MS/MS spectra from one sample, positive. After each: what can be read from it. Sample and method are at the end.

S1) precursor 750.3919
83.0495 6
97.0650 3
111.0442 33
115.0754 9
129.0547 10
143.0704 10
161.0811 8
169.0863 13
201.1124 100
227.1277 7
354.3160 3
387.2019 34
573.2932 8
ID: Likely formula C35H56O16 ([M+NH4]+, ion C35H60NO16+). Likely class: Carboxylic acids and derivatives. Estimated probability 0.88. Observed at 621 s.
Peak assignments: 83.0495 C5H7O+; 111.0442 C6H7O2+; 115.0754 C6H11O2+; 129.0547 C6H9O3+; 143.0704 C7H11O3+; 161.0811 C7H13O4+; 169.0863 C9H13O3+; 201.1124 C10H17O4+; 227.1277 C12H19O4+; 387.2019 C19H31O8+; 573.2932 C28H45O12+

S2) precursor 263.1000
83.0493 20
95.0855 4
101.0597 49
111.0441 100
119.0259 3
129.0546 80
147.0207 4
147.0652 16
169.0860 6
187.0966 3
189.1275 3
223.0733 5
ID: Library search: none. Formula: undetermined. Low-mass fragments fit 129.0546 C6H9O3+, 111.0441 C6H7O2+, 101.0597 C5H9O2+, 83.0493 C5H7O+. Observed at 598 s.

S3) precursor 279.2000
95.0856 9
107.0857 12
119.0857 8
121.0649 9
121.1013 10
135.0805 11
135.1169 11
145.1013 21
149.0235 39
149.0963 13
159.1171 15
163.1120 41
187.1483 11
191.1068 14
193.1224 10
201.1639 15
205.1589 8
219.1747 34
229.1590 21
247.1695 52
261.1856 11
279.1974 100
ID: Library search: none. Formula: undetermined. Observed at 609 s.

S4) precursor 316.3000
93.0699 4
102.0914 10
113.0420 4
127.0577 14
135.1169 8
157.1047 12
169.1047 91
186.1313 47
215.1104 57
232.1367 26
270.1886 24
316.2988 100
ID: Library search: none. Formula: undetermined. Low-mass fragments fit 135.1169 C10H15+, 102.0914 C5H12NO+. Observed at 596 s.

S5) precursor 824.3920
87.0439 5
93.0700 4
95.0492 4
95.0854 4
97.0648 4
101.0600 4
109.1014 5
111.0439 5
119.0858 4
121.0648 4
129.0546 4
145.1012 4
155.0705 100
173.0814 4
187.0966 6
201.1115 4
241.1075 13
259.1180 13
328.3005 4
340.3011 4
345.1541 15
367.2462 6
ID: Likely formula C37H58O19 ([M+NH4]+, ion C37H62NO19+). A better scan would help confirm this. Estimated probability 0.75. Observed at 604 s.
Peak assignments: 87.0439 C4H7O2+; 95.0492 C6H7O+; 95.0854 C7H11+; 109.1014 C8H13+; 111.0439 C6H7O2+; 155.0705 C8H11O3+; 173.0814 C8H13O4+; 187.0966 C9H15O4+; 241.1075 C12H17O5+; 259.1180 C12H19O6+; 328.3005 C23H38N+; 345.1541 C16H25O8+

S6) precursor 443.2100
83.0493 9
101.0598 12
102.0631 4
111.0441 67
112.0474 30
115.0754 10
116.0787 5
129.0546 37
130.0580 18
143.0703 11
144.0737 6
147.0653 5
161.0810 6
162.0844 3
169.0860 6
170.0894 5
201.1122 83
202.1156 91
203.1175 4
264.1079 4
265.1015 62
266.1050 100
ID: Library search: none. Formula: undetermined. Low-mass fragments fit 161.0810 C7H13O4+, 143.0703 C7H11O3+, 129.0546 C6H9O3+, 115.0754 C6H11O2+, 111.0441 C6H7O2+, 101.0598 C5H9O2+, 83.0493 C5H7O+. Observed at 598 s.

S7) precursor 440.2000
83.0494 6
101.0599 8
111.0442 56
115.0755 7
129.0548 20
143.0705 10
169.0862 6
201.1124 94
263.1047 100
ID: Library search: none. Formula: undetermined. Low-mass fragments fit 143.0705 C7H11O3+, 129.0548 C6H9O3+, 115.0755 C6H11O2+, 111.0442 C6H7O2+, 101.0599 C5H9O2+, 83.0494 C5H7O+. Observed at 599 s.

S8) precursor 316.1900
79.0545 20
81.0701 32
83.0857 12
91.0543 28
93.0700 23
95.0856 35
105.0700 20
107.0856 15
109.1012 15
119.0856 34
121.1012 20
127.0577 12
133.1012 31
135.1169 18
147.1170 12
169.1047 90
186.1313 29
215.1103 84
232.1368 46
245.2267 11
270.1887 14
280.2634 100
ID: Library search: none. Formula: undetermined. Low-mass fragments fit 147.1170 C11H15+, 135.1169 C10H15+, 133.1012 C10H13+, 121.1012 C9H13+, 119.0856 C9H11+, 109.1012 C8H13+, 107.0856 C8H11+, 105.0700 C8H9+, 95.0856 C7H11+, 93.0700 C7H9+, 91.0543 C7H7+, 83.0857 C6H11+, 81.0701 C6H9+, 79.0545 C6H7+. Often a marker: 91.0543 (benzyl or tropylium); isomers are possible. Observed at 599 s.

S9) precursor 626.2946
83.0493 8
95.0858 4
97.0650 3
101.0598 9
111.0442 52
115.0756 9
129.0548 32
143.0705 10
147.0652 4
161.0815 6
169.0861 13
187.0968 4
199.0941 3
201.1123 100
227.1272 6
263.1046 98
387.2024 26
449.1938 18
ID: Tentative composition C28H49ClNO12+. Estimated probability 0.67. Observed at 621 s.
Peak assignments: 83.0493 C5H7O+; 101.0598 C5H9O2+; 111.0442 C6H7O2+; 115.0756 C6H11O2+; 129.0548 C6H9O3+; 143.0705 C7H11O3+; 161.0815 C7H13O4+; 169.0861 C9H13O3+; 201.1123 C10H17O4+; 227.1272 C12H19O4+; 263.1046 C12H20ClO4+; 387.2024 C19H31O8+; 449.1938 C21H34ClO8+

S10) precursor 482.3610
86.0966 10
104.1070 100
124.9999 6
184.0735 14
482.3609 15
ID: Likely the lipid LPC O-16:0 (C24H52NO6P, [M+H]+). Estimated probability 0.84. Observed at 621 s.
Peak assignments: 86.0966 C5H12N+; 104.1070 C5H14NO+; 124.9999 C2H6O4P+; 184.0735 C5H15NO4P+; 482.3609 C24H53NO6P+ precursor

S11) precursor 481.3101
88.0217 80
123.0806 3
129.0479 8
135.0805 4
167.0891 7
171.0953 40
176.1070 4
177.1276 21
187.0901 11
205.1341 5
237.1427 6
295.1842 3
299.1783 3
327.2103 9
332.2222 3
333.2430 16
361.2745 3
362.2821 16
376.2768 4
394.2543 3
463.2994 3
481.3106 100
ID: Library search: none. Tentative formulas, best first: C26H45N2O4S+ (100% of fragment height). If right, neutral C26H44N2O4S, [M+H]+. Assuming C26H45N2O4S+: peaks explained: 463.2994 C26H43N2O3S+, 333.2430 C21H33O3+, 327.2103 C17H31N2O2S+, 237.1427 C13H21N2S+, 205.1341 C12H17N2O+, 187.0901 C8H15N2OS+, 177.1276 C12H17O+, 176.1070 C11H14NO+, 171.0953 C8H15N2S+, 167.0891 C10H15S+, 135.0805 C9H11O+, 129.0479 C5H9N2S+, 88.0217 C3H6NS+. Observed at 610 s.

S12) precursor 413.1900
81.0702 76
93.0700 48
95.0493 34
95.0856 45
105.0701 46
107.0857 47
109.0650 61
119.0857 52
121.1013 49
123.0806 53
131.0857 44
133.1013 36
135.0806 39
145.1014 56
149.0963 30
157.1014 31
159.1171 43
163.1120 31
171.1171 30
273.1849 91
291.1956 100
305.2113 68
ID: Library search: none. Tentative formulas, best first: C23H29N2O3S+ (100% of fragment height). If right, neutral C23H28N2O3S, [M+H]+. Assuming C23H29N2O3S+: fragments: 273.1849 C18H25O2+, 171.1171 C13H15+, 163.1120 C11H15O+, 159.1171 C12H15+, 157.1014 C12H13+, 149.0963 C10H13O+, 145.1014 C11H13+, 135.0806 C9H11O+, 133.1013 C10H13+, 131.0857 C10H11+, 123.0806 C8H11O+, 121.1013 C9H13+, 119.0857 C9H11+, 109.0650 C7H9O+, 107.0857 C8H11+, 105.0701 C8H9+, 95.0856 C7H11+, 95.0493 C6H7O+, 93.0700 C7H9+, 81.0702 C6H9+. Observed at 596 s.

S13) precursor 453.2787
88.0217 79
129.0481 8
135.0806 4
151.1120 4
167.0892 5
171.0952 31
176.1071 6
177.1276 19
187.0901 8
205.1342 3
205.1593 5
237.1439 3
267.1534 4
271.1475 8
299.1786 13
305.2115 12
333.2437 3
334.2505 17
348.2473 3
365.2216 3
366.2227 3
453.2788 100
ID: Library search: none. Tentative formulas, best first: C24H41N2O4S+ (94% of fragment height). If right, neutral C24H40N2O4S, [M+H]+. Assuming C24H41N2O4S+: fragments: 333.2437 C21H33O3+, 305.2115 C19H29O3+, 299.1786 C15H27N2O2S+, 271.1475 C13H23N2O2S+, 267.1534 C14H23N2OS+, 205.1593 C14H21O+, 187.0901 C8H15N2OS+, 177.1276 C12H17O+, 176.1071 C11H14NO+, 171.0952 C8H15N2S+, 167.0892 C10H15S+, 151.1120 C10H15O+, 135.0806 C9H11O+, 129.0481 C5H9N2S+, 88.0217 C3H6NS+. Observed at 590 s.

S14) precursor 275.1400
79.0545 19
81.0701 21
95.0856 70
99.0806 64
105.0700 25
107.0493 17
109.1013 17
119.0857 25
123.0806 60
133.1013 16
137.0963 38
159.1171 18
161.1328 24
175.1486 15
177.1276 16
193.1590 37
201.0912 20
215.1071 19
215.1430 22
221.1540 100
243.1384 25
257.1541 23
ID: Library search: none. Formula: undetermined. Low-mass fragments fit 161.1328 C12H17+, 159.1171 C12H15+, 137.0963 C9H13O+, 133.1013 C10H13+, 123.0806 C8H11O+, 119.0857 C9H11+, 109.1013 C8H13+, 107.0493 C7H7O+, 105.0700 C8H9+, 99.0806 C6H11O+, 95.0856 C7H11+, 81.0701 C6H9+, 79.0545 C6H7+. Observed at 591 s.

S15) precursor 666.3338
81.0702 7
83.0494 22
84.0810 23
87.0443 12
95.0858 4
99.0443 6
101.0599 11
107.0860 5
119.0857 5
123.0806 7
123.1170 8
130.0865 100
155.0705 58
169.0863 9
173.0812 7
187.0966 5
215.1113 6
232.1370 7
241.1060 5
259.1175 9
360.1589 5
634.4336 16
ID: Composition C30H52NO15+; not identified further. A better scan would help confirm this. Estimated probability 0.94. Observed at 593 s.
Peak assignments: 81.0702 C6H9+; 83.0494 C5H7O+; 87.0443 C4H7O2+; 95.0858 C7H11+; 99.0443 C5H7O2+; 101.0599 C5H9O2+; 107.0860 C8H11+; 119.0857 C9H11+; 123.0806 C8H11O+; 123.1170 C9H15+; 155.0705 C8H11O3+; 169.0863 C9H13O3+; 173.0812 C8H13O4+; 187.0966 C9H15O4+; 259.1175 C12H19O6+; 360.1589 C23H22NO3+

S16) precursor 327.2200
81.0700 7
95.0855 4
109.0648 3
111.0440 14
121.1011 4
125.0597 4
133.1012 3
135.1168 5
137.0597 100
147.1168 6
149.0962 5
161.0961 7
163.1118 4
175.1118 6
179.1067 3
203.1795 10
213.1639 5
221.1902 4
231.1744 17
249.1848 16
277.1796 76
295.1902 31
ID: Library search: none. Formula: undetermined. Low-mass fragments fit 147.1168 C11H15+, 135.1168 C10H15+, 111.0440 C6H7O2+, 81.0700 C6H9+. Observed at 600 s.

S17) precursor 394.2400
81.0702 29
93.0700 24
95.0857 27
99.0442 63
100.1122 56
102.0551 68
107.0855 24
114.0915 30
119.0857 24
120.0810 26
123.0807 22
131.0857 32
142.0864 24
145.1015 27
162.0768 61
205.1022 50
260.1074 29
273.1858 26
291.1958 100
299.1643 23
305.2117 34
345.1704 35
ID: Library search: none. Tentative formulas, best first: C22H36NO3S+ (79% of fragment height). Low-mass fragments fit 145.1015 C11H13+, 142.0864 C7H12NO2+, 131.0857 C10H11+, 123.0807 C8H11O+, 120.0810 C8H10N+, 119.0857 C9H11+, 114.0915 C6H12NO+, 107.0855 C8H11+, 102.0551 C4H8NO2+, 100.1122 C6H14N+, 99.0442 C5H7O2+, 95.0857 C7H11+, 93.0700 C7H9+, 81.0702 C6H9+. Often a marker: 120.0810 (phenylalanine immonium); isomers are possible. Observed at 589 s.

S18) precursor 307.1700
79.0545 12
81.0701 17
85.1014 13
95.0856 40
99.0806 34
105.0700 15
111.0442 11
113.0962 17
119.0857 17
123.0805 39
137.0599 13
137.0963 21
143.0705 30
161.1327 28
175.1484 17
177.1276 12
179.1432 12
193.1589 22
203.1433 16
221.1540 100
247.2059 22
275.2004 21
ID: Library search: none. Tentative formulas, best first: C21H23O2+ (85% of fragment height). Assuming C21H23O2+: fragments: 203.1433 C14H19O+, 177.1276 C12H17O+, 175.1484 C13H19+, 161.1327 C12H17+, 137.0963 C9H13O+, 137.0599 C8H9O2+, 123.0805 C8H11O+, 119.0857 C9H11+, 113.0962 C7H13O+, 111.0442 C6H7O2+, 105.0700 C8H9+, 99.0806 C6H11O+, 95.0856 C7H11+, 85.1014 C6H13+, 81.0701 C6H9+, 79.0545 C6H7+. Observed at 591 s.

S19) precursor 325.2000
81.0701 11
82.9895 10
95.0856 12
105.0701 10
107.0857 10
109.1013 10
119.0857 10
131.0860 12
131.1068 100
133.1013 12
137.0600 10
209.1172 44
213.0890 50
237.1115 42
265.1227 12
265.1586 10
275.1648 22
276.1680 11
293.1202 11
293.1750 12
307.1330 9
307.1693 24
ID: Likely formula C18H28O5 ([M+H]+, ion C18H29O5+). A better scan would help confirm this. Estimated probability 0.75. Observed at 606 s.
Peak assignments: 81.0701 C6H9+; 95.0856 C7H11+; 105.0701 C8H9+; 107.0857 C8H11+; 109.1013 C8H13+; 119.0857 C9H11+; 131.0860 C10H11+; 131.1068 C7H15O2+; 133.1013 C10H13+; 137.0600 C8H9O2+; 209.1172 C12H17O3+; 237.1115 C13H17O4+; 275.1648 C17H23O3+; 293.1750 C17H25O4+

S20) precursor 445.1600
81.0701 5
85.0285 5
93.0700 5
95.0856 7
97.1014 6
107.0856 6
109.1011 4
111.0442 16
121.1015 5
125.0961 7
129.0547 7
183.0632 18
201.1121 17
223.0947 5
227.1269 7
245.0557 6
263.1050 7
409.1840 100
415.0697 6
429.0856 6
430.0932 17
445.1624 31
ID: Likely formula C19H31ClO8 ([M+Na]+, ion C19H31ClNaO8+). A better scan would help confirm this. Estimated probability 0.82. Observed at 600 s.
Peak assignments: 81.0701 C6H9+; 85.0285 C4H5O2+; 93.0700 C7H9+; 95.0856 C7H11+; 97.1014 C7H13+; 107.0856 C8H11+; 109.1011 C8H13+; 111.0442 C6H7O2+; 121.1015 C9H13+; 125.0961 C8H13O+; 129.0547 C6H9O3+; 183.0632 C7H12NaO4+; 201.1121 C10H17O4+; 223.0947 C10H16NaO4+; 245.0557 C9H15ClNaO4+; 409.1840 C19H30NaO8+; 445.1624 C19H31ClNaO8+ precursor

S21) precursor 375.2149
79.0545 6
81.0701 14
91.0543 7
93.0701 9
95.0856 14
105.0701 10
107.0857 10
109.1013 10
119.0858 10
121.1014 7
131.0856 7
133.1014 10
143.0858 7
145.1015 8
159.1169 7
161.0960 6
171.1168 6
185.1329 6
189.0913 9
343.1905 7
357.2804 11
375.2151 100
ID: Tentative composition C20H32NaO5+. Estimated probability 0.80. Observed at 615 s.
Peak assignments: 79.0545 C6H7+; 81.0701 C6H9+; 91.0543 C7H7+; 93.0701 C7H9+; 95.0856 C7H11+; 105.0701 C8H9+; 107.0857 C8H11+; 109.1013 C8H13+; 119.0858 C9H11+; 121.1014 C9H13+; 131.0856 C10H11+; 133.1014 C10H13+; 143.0858 C11H11+; 145.1015 C11H13+; 159.1169 C12H15+; 161.0960 C11H13O+; 171.1168 C13H15+; 185.1329 C14H17+; 189.0913 C12H13O2+; 375.2151 C20H32NaO5+ precursor

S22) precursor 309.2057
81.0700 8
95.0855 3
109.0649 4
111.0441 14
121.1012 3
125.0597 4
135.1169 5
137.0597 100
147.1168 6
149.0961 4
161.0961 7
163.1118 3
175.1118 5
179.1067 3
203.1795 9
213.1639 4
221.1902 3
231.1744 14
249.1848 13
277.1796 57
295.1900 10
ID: Likely formula C18H28O4 ([M+H]+, ion C18H29O4+). Estimated probability 0.80. Observed at 600 s.
Peak assignments: 81.0700 C6H9+; 111.0441 C6H7O2+; 135.1169 C10H15+; 137.0597 C8H9O2+; 147.1168 C11H15+; 161.0961 C11H13O+; 175.1118 C12H15O+; 203.1795 C15H23+; 213.1639 C16H21+; 231.1744 C16H23O+; 249.1848 C16H25O2+; 277.1796 C17H25O3+; 295.1900 C17H27O4+

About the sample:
Source given for the study: environmental samples
MS platform: Q Exactive
Preparation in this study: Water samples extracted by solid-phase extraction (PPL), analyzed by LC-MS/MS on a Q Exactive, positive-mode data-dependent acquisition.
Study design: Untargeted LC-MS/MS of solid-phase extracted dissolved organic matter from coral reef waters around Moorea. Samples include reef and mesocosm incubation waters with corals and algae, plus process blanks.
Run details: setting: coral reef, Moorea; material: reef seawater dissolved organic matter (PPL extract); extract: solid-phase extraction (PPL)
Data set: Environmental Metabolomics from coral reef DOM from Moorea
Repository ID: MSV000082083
